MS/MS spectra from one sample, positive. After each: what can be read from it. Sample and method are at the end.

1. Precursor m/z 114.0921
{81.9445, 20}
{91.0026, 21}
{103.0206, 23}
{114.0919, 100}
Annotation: Composition C6H12NO+; not identified further. A better scan would help confirm this. Retention 156 s.

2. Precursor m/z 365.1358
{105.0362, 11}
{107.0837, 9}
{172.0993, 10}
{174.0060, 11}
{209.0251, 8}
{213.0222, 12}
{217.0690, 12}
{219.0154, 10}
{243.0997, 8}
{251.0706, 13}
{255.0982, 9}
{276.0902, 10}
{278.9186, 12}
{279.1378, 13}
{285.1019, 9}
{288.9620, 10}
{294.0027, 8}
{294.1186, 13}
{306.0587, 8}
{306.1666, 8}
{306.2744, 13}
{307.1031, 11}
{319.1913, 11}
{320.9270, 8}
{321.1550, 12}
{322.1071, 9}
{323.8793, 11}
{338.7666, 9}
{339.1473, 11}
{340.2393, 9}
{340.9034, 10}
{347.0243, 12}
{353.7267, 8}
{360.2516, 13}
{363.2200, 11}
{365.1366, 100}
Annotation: Ion formula probably C20H22NaO5+. Another ion of the same compound would help confirm this. Much of the strong signal is not assigned to this ion. Retention 158 s.

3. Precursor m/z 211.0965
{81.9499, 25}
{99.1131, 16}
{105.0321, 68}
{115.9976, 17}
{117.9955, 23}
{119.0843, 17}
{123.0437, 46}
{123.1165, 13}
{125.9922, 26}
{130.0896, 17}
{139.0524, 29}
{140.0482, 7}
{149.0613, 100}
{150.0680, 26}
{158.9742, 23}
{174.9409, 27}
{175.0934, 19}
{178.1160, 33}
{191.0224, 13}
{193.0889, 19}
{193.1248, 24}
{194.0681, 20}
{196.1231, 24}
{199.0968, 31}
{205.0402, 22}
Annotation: Likely formula C11H14O4 ([M+H]+, ion C11H15O4+). Retention 171 s.

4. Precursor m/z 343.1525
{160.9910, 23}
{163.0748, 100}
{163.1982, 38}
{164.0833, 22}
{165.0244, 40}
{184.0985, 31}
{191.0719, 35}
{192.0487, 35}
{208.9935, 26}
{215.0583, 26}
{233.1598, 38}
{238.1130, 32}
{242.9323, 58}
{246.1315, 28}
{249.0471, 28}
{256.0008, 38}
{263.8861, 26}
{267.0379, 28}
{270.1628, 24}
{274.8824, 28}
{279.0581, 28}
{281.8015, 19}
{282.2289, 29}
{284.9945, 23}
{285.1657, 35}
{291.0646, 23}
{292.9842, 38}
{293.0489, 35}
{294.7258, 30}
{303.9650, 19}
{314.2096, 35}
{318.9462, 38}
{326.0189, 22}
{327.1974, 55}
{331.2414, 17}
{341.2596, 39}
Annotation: Ion formula probably C20H23O5+. A better scan would help confirm this. Much of the strong signal is not assigned to this ion. Retention 172 s.

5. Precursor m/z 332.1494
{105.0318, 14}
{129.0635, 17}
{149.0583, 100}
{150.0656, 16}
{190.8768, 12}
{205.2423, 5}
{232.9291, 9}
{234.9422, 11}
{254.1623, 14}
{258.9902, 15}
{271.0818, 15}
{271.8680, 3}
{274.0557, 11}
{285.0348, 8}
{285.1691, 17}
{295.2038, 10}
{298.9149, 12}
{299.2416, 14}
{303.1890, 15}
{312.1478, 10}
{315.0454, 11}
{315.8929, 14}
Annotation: Ion formula probably C18H22NO5+. A better scan would help confirm this. Much of the strong signal is not assigned to this ion. Retention 172 s.

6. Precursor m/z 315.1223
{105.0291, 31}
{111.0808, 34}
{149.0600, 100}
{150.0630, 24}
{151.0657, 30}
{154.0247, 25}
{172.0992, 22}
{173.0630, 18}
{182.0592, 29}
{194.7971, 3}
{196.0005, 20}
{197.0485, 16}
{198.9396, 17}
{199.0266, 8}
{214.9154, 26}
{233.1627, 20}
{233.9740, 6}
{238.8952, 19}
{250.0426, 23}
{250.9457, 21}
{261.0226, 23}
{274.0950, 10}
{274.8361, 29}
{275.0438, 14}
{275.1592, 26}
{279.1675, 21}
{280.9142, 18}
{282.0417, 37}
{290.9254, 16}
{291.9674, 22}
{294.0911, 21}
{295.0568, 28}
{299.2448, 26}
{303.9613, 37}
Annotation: Ion formula probably C18H19O5+. A better scan would help confirm this. Much of the strong signal is not assigned to this ion. Retention 173 s.

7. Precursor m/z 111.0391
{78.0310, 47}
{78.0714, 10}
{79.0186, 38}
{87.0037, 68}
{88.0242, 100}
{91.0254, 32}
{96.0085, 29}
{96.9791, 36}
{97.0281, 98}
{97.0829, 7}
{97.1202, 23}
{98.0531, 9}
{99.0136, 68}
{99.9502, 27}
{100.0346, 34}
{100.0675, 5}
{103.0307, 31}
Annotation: No annotation. Retention 175 s.

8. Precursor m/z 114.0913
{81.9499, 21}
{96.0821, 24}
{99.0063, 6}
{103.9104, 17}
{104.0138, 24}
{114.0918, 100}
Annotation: Likely formula C6H11NO ([M+H]+, ion C6H12NO+). Retention 177 s.

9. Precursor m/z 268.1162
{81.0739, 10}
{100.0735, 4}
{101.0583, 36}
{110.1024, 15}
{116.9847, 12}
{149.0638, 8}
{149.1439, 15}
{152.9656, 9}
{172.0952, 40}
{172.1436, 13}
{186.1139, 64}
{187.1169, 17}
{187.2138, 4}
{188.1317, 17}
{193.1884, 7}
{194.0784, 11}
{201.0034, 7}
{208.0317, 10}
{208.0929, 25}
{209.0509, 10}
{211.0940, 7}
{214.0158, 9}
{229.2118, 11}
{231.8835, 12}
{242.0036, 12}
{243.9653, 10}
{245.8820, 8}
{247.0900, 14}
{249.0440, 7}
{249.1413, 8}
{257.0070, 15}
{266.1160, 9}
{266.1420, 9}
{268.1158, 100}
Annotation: Ion formula probably C11H19NNaO5+. Another ion of the same compound would help confirm this. Retention 179 s.

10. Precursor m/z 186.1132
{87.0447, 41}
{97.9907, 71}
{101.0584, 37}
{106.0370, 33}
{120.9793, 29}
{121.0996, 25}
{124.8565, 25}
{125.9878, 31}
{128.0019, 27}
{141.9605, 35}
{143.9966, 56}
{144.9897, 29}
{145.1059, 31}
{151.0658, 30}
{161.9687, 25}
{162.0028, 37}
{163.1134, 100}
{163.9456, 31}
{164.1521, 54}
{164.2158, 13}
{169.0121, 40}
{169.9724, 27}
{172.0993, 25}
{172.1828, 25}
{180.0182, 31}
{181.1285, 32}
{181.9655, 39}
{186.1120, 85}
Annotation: Ion formula probably C9H16NO3+. Possibly formed in the source. Much of the strong signal is not assigned to this ion. Retention 180 s.

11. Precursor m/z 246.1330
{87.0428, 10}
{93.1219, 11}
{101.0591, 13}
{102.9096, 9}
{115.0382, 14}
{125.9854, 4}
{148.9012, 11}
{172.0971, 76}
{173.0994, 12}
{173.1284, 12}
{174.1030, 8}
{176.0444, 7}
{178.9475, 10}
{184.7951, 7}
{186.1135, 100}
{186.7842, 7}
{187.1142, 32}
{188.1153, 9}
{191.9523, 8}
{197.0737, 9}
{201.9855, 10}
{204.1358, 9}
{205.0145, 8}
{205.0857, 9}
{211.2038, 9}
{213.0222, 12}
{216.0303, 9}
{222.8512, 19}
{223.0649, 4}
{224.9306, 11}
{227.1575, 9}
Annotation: Likely formula C11H19NO5 ([M+H]+, ion C11H20NO5+). A better scan would help confirm this. Retention 181 s.
Assigned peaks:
- 87.0428: C4H7O2+
- 101.0591: C5H9O2+
- 115.0382: C5H7O3+
- 172.0971: C8H14NO3+ (C3H6O2 lost)
- 186.1135: C9H16NO3+ (C2H4O2 lost)

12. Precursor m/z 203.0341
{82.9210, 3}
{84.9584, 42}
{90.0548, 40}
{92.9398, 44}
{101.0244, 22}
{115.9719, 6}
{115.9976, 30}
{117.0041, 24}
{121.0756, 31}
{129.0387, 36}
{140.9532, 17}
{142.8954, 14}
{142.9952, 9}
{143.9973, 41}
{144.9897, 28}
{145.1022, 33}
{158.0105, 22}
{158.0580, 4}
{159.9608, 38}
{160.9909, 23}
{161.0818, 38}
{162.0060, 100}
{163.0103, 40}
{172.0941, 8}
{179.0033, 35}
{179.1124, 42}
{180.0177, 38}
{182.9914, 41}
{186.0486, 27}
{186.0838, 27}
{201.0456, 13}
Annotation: Unassigned. Retention 181 s.

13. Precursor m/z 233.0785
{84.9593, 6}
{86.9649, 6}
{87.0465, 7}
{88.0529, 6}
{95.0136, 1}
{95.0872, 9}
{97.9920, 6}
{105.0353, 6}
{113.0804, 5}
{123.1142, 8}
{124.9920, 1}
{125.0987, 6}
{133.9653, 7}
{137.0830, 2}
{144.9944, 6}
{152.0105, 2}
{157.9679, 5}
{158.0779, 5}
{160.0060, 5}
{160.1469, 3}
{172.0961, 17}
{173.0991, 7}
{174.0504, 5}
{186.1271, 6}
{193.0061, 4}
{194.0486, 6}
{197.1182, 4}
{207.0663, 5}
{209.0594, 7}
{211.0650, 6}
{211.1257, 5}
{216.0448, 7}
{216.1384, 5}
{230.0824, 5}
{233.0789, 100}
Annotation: Composition C11H14NaO4+; not identified further. Another ion of the same compound would help confirm this. Retention 191 s.

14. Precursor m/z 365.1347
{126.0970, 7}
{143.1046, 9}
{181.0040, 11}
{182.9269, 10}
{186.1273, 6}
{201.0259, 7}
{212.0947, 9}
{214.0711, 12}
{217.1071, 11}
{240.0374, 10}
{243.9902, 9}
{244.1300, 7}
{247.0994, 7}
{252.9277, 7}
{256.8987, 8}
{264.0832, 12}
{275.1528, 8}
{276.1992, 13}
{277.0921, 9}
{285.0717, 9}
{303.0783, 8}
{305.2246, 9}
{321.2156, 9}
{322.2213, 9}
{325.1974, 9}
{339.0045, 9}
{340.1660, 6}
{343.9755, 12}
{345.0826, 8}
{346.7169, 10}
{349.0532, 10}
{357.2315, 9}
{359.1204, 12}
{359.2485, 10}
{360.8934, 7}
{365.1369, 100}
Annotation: Composition C20H22NaO5+; not identified further. Another ion of the same compound would help confirm this. Retention 193 s.

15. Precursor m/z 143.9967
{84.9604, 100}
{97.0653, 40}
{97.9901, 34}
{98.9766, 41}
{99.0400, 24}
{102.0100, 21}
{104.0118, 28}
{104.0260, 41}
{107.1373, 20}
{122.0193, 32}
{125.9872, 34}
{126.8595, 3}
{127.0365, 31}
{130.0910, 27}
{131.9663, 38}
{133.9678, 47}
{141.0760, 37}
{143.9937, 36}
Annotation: Reads as inorganic or metal-containing ion. A better scan would help confirm this. Retention 197 s.

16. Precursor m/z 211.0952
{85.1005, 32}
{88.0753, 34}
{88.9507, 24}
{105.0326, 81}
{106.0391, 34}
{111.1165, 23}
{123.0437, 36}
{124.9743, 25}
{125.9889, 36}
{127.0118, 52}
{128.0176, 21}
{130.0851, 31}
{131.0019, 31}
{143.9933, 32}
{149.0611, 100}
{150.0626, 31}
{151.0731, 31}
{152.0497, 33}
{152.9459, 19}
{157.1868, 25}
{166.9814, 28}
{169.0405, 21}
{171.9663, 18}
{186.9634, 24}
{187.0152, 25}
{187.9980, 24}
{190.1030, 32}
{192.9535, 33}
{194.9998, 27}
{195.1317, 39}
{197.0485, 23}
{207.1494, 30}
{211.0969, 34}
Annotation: Composition C11H15O4+; not identified further. A better scan would help confirm this. Much of the strong signal is not assigned to this ion. Retention 201 s.

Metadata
Organism: Homo sapiens
Acquired on: maXis (Bruker Daltonics maXis series)
Preparation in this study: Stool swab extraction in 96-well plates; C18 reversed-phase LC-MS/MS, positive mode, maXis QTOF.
Material: human stool
Title: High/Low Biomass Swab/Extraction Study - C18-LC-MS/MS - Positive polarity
